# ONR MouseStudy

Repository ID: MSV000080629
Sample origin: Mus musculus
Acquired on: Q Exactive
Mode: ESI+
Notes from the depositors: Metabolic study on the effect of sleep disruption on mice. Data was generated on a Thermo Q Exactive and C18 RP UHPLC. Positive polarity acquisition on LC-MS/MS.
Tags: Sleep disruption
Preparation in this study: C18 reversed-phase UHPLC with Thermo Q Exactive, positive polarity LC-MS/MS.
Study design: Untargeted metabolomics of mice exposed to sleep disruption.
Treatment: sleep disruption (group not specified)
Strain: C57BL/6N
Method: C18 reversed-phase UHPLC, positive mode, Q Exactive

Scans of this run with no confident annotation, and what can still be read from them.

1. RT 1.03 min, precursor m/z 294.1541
81.0701 51 C6H9+
97.0285 41 C5H5O2+
99.0805 34 C6H11O+
115.0388 9 C5H7O3+
125.0234 7 C6H5O3+
127.0753 100 C7H11O2+
128.0786 7
213.1119 9 C11H17O4+ (loss of CH7NO3)
ID: [M+NH4]+ of C12H20O7; best candidate, uncertain: Triethyl citrate, CCOC(=O)CC(O)(CC(=O)OCC)C(=O)OCC. This spectrum alone may not be enough to confirm it. (p = 0.59).
Possible structures for C12H20O7 [M+NH4]+ (probability): 0.59 Triethyl citrate, CCOC(=O)CC(O)(CC(=O)OCC)C(=O)OCC; 0.41 none of these

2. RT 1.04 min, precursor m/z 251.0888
67.0174 3 C4H3O+
104.1069 20
105.0333 14 C7H5O+
107.0491 22 C7H7O+
151.0393 8 C8H7O3+
209.1151 4
228.9126 4
232.9288 7
251.0888 100 C11H16NaO5+ precursor
ID: Tentative composition C11H16NaO5+. This ion alone may not settle the call. (p = 0.79)

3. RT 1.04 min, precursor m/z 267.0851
79.0543 6 C6H7+
81.0698 6 C6H9+
86.0322 5
105.0336 72 C7H5O+
107.0492 100 C7H7O+
108.0523 7
124.0862 6
136.0622 17
160.9873 37
165.0548 55 C9H9O3+
193.0173 33
193.0494 74 C10H9O4+ (loss of C3H6O2)
194.0524 6
207.0650 38 C11H11O4+ (loss of C2H4O2)
211.0277 25
257.0335 8
267.0829 12
ID: Tentative composition C13H15O6+. This scan alone may not settle the call. (p = 0.70)

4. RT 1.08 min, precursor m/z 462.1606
68.0499 5 C4H6N+
84.0447 6 C4H6NO+
96.0444 36 C5H6NO+
97.0283 24 C5H5O2+
100.0394 9 C4H6NO2+
105.0336 100 C7H5O+
106.0369 6
107.0492 45 C7H7O+
114.0549 17 C5H8NO2+
124.0391 29 C6H6NO2+
142.0497 17 C6H8NO3+
173.0591 9 C11H9O2+
222.0767 10 C11H12NO4+
264.0858 18 C13H14NO5+
297.7747 4
426.1393 6 C19H24NO10+ (loss of 2 H2O)
ID: Likely formula C19H27NO12 ([M+H]+, ion C19H28NO12+). (p = 0.76)

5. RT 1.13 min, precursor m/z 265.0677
55.9289 6
55.9350 8
81.0699 7 C6H9+
84.9598 9
85.0285 9 C4H5O2+
107.0492 100 C7H7O+
116.8453 7
121.0284 12 C7H5O2+
122.0717 28 C8H10O+•
144.0449 6
147.0438 8
181.9670 8
199.9779 9
207.0649 27 C11H11O4+ (loss of H3NaO2)
223.9766 37
241.9865 10
265.0679 81 C11H14NaO6+ precursor
ID: Likely formula C11H14O6 ([M+Na]+, ion C11H14NaO6+). This ion alone may not settle the call. (p = 0.87)

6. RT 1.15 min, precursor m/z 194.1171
58.0656 17 C3H8N+
91.0541 2 C7H7+
97.0076 3
107.0490 5 C7H7O+ (loss of C4H9NO)
135.0440 48 C8H7O2+ (loss of C3H9N)
136.0472 4
145.0286 4
149.0600 3 C9H9O2+ (loss of C2H7N)
167.0286 9
169.0439 15
170.9729 4
177.0122 3
177.0543 7
187.0546 12
194.1174 100 C11H16NO2+ precursor
ID: Likely formula C11H15NO2 ([M+H]+, ion C11H16NO2+). (p = 0.88)

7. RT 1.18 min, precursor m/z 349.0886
55.9047 3
70.0369 3
107.0492 55 C7H7O+
126.9628 4 C2NaO5+
169.9676 3
220.9063 5
269.9427 3
317.3645 3
349.0889 100 C15H18NaO8+ precursor
ID: Tentative composition C15H18NaO8+. (p = 0.62)

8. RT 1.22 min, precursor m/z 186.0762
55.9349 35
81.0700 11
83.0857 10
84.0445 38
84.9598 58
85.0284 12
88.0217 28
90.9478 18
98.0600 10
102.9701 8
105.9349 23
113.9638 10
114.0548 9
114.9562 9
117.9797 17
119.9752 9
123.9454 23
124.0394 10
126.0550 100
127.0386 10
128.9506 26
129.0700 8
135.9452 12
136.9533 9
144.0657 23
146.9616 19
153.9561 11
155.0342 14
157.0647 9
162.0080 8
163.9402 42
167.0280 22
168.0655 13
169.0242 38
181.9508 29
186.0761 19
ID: Ion formula C8H12NO4+; adduct and structure open. This scan alone may not settle the call. Much of the strong signal is not assigned to this ion.

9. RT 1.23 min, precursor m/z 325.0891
71.0124 4 C3H3O2+
81.0697 5 C6H9+
85.0284 5 C4H5O2+
97.0287 4 C5H5O2+
107.0494 6 C7H7O+
108.0316 5
121.0283 8 C7H5O2+
127.0752 5 C7H11O2+
147.0440 22
163.0387 6 C9H7O3+
194.9742 6
201.0374 7 C6H10NaO6+
212.7501 4
219.0475 46 C6H12NaO7+
232.9302 6
250.0809 12 C11H15NaO5+•
284.0129 24
307.0774 8 C13H16NaO7+ (loss of H2O)
325.0885 100 C13H18NaO8+ precursor
ID: Tentative composition C13H18NaO8+. (p = 0.80).
Possible structures for C13H18O8 [M+Na]+ (probability): 0.13 OCC1OC(O)(OC(O)c2ccccc2)C(O)C(O)C1O; 0.87 none of these

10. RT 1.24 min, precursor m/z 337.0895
58.0000 4
107.0493 100 C7H7O+
113.0211 7 C3H6NaO3+
118.9678 4
147.0435 8
181.0646 18 C13H9O+
193.8938 4
305.0592 6
320.0461 5
337.0902 42 C14H18NaO8+ precursor
ID: Tentative composition C14H18NaO8+. (p = 0.51)

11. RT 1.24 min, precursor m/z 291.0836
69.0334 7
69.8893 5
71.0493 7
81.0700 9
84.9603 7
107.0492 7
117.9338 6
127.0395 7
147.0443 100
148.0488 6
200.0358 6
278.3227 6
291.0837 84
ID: Formula candidates: C13H16NaO6+, score 0.27. Low-mass fragments fit 127.0395 C6H7O3+, 81.0700 C6H9+.

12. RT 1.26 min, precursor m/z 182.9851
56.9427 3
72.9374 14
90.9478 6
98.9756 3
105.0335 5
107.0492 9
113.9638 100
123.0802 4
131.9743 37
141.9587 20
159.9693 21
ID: Reads as inorganic or metal-containing ion. (p = 0.80)

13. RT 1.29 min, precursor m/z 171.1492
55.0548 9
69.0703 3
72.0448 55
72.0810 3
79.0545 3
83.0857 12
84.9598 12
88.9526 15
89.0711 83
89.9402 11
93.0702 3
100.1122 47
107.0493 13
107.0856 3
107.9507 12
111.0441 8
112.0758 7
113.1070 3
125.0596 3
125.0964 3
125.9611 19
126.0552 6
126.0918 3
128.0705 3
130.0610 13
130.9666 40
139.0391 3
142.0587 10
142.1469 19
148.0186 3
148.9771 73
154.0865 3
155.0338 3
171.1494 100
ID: Likely formula C9H18N2O ([M+H]+, ion C9H19N2O+).

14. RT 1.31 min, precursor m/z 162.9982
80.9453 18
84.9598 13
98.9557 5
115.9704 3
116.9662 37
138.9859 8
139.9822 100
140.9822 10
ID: Reads as inorganic or metal-containing ion. (p = 0.80)

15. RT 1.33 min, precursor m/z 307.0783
91.9268 1
97.0285 2 C5H5O2+
121.0281 6 C7H5O2+
124.0395 4
142.0502 6
147.0439 3
167.0703 7 C9H11O3+
185.0423 19 C6H10NaO5+
186.8855 1
201.0361 2 C6H10NaO6+
228.1887 1
307.0784 100 C13H16NaO7+ precursor
ID: Tentative composition C13H16NaO7+. This scan alone may not settle the call. (p = 0.80)
